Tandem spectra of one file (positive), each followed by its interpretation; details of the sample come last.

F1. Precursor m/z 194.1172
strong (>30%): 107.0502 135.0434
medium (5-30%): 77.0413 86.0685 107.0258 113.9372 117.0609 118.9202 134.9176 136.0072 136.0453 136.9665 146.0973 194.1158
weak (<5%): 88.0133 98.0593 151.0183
Ion formula C11H16NO2+; adduct and structure open. This scan alone may not settle the call. Retention 3.9 min.
Annotated peaks: 98.0593 C5H8NO+ (C6H8O lost) | 135.0434 C8H7O2+ (C3H9N lost) | 146.0973 C10H12N+ (CH4O2 lost) | 194.1158 precursor
Chance of each structure: (4-carboxyphenyl)methyl-trimethylazanium, C[N+](C)(C)Cc1ccc(C(=O)O)cc1 as [M]+ 0.13 | 2-phenyl-2-(trimethylazaniumyl)acetate, C[N+](C)(C)C(C(=O)[O-])c1ccccc1 as [M+H]+ 0.03 | C[N+](C)(C)CC(=O)c1ccc(O)cc1 as [M]+ (in silico) 0.03 | none of these 0.81

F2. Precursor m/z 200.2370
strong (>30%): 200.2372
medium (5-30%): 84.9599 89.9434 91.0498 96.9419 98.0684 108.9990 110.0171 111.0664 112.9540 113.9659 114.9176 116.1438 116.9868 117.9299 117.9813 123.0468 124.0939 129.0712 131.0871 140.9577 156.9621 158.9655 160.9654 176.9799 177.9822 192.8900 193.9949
Ion formula probably C13H30N+. Much of the strong signal is not assigned to this ion. Retention 3.8 min.

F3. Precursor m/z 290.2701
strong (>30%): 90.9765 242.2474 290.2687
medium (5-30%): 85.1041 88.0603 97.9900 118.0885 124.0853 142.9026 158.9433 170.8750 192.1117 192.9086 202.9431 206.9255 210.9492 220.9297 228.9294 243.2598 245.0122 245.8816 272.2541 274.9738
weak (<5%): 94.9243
Ion formula C16H36NO3+; adduct and structure open. This scan alone may not settle the call. Retention 4.4 min.

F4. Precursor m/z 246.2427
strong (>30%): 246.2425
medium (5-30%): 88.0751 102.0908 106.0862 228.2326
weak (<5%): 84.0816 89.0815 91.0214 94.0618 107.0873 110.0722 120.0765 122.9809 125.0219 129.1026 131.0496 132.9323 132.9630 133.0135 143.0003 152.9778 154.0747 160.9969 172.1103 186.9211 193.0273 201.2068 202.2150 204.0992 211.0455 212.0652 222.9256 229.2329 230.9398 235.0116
Ion formula C14H32NO2+; adduct and structure open. Retention 3.6 min.
Annotated peaks: 84.0816 C5H10N+ | 88.0751 C4H10NO+ | 102.0908 C5H12NO+ | 106.0862 C4H12NO2+ | 228.2326 C14H30NO+ (H2O lost) | 246.2425 precursor
Chance of each structure: Myristic acid, CCCCCCCCCCCCCC(=O)O as [M+NH4]+ 0.30 | 2-[decyl(2-hydroxyethyl)amino]ethanol, CCCCCCCCCCN(CCO)CCO as [M+H]+ 0.15 | Methyl tridecanoate, CCCCCCCCCCCCC(=O)OC as [M+NH4]+ 0.04 | none of these 0.51

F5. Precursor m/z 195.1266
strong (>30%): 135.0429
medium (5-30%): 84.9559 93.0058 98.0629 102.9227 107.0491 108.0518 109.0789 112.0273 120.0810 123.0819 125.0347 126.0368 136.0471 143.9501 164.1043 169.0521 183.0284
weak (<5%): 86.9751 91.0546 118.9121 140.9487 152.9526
Small ions: 120.0810 C8H10N+. Retention 4.3 min.

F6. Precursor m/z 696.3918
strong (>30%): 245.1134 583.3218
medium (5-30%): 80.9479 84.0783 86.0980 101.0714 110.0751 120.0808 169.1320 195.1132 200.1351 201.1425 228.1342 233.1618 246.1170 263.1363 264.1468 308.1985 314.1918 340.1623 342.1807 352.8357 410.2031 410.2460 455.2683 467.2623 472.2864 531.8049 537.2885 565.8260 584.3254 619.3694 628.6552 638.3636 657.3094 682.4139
Small ions: 120.0808 C8H10N+, 101.0714 C4H9N2O+. Retention 3.5 min.

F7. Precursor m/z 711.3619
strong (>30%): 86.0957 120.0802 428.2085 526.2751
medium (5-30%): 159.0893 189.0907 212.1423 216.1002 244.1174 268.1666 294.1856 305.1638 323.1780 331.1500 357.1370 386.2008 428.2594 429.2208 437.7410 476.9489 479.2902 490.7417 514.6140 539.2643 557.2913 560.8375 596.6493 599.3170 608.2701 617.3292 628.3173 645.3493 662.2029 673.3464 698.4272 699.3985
Small ions: 120.0802 C8H10N+, 86.0957 C5H12N+. Retention 3.2 min.

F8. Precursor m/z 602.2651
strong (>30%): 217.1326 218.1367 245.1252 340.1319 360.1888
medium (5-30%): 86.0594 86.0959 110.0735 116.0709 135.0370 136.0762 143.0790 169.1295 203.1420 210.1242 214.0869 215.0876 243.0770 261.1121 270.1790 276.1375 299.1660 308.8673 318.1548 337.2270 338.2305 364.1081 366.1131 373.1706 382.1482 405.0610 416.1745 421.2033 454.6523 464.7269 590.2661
C29H40N5O7S+; most likely C29H39N5O7S as [M+H]+. No structure assigned. This scan alone may not settle the call. Retention 3.2 min.
Annotated peaks: 86.0594 C4H8NO+ | 86.0959 C5H12N+ | 116.0709 C5H10NO2+ | 136.0762 C8H10NO+ | 210.1242 C10H16N3O2+ | 214.0869 C13H12NO2+ | 217.1326 C13H17N2O+ | 245.1252 C9H17N4O4+ | 340.1319 C15H22N3O4S+ | 360.1888 C14H26N5O6+ | 364.1081 C15H18N5O4S+ | 382.1482 C22H24NO3S+ | 405.0610 C17H15N3O7S+•
Chance of each structure for C29H39N5O7S [M+H]+: CSCCC(NC(=O)C1CCC(=O)N1)C(=O)N1CCCC1C(=O)NC(Cc1ccccc1)C(=O)N1CCCC1C(=O)O (in silico) 0.18 | none of these 0.82

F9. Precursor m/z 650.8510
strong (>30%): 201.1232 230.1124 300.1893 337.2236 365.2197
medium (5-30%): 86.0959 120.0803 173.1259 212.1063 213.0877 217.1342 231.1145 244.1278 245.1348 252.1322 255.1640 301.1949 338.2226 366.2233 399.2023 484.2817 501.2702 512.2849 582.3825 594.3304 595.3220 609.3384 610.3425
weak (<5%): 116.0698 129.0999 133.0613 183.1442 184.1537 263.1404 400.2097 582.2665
Small ions: 120.0803 C8H10N+, 86.0959 C5H12N+. Retention 3.1 min.

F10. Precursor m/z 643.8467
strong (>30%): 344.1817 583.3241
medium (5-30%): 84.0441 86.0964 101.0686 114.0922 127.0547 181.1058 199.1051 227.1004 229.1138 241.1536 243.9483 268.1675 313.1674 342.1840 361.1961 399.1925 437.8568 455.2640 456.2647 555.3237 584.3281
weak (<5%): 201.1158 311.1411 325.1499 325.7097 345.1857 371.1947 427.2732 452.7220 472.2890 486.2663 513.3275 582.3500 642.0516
Small ions: 127.0547 C10H7+, 114.0922 C6H12NO+, 86.0964 C5H12N+, 84.0441 C4H6NO+. Retention 3.6 min.

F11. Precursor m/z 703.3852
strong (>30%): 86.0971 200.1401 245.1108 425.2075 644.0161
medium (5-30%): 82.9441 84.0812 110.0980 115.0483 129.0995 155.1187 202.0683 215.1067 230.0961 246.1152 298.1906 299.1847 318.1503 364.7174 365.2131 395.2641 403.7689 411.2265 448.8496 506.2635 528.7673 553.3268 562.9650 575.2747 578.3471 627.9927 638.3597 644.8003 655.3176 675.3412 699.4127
Small ions: 155.1187 C8H15N2O+, 86.0971 C5H12N+, 84.0812 C5H10N+. Retention 3.5 min.

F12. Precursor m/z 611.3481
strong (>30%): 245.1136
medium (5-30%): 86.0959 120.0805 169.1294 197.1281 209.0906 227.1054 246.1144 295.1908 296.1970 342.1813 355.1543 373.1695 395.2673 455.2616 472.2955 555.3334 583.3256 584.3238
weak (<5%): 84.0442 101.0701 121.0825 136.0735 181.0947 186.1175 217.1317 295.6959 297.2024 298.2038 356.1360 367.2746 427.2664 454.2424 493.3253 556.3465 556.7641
Small ions: 120.0805 C8H10N+, 86.0959 C5H12N+. Retention 3.2 min.

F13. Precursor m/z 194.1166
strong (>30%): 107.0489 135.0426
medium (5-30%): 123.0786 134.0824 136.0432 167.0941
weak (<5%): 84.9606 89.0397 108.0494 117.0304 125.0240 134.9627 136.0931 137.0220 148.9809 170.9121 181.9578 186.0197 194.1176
Ion formula probably C11H16NO2+. This scan alone may not settle the call. Retention 4.3 min.

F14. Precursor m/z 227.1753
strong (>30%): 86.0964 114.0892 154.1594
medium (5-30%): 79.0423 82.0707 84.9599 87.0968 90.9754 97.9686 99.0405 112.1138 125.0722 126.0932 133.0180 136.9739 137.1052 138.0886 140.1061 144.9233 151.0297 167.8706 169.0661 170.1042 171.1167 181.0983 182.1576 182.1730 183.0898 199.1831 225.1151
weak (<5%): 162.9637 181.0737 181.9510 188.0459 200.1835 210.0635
C12H23N2O2+; most likely C12H22N2O2 as [M+H]+. No structure assigned. Likely class: Carboxylic acids and derivatives. Retention 3.2 min.
Annotated peaks: 86.0964 C5H12N+ | 140.1061 C8H14NO+ (C4H9NO lost) | 154.1594 C10H20N+ (C2H3NO2 lost)
Chance of each structure: Leucylleucine, CC(C)CC(N)C(=O)NC(CC(C)C)C(=O)O as [M+H-H2O]+ 0.10 | Cyclo(L-leucyl-leucyl), CC(C)CC1NC(=O)C(CC(C)C)NC1=O as [M+H]+ 0.08 | Cyclo-(Leu-Ile), CCC(C)C1N=C(O)C(CC(C)C)N=C1O as [M+H]+ 0.06 | none of these 0.76

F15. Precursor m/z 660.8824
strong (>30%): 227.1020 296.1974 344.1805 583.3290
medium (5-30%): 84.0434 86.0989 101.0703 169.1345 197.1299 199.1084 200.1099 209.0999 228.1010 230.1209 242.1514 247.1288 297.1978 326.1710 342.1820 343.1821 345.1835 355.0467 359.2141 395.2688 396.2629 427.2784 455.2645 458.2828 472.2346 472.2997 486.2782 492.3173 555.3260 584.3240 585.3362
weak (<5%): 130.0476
Small ions: 169.1345 C9H17N2O+, 101.0703 C4H9N2O+. Retention 3.4 min.

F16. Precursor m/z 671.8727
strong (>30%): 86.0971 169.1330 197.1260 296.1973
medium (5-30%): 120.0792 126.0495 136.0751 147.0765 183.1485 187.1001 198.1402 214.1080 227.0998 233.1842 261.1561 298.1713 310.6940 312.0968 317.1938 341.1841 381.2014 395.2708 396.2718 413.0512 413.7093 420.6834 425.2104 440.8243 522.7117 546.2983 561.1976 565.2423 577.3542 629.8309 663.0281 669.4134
Small ions: 147.0765 C5H11N2O3+, 86.0971 C5H12N+. Retention 3.4 min.

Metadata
Mass spectrometer: maXis
Sample metadata: time: 72 h anaerobic incubation; method: polar C18 reverse phase, positive ESI, maXis Q-ToF; run type: medium control; strain: Clostridium orbiscindens CC43_001K; medium: reinforced clostridial medium with bile salts; extract: methanol
Title: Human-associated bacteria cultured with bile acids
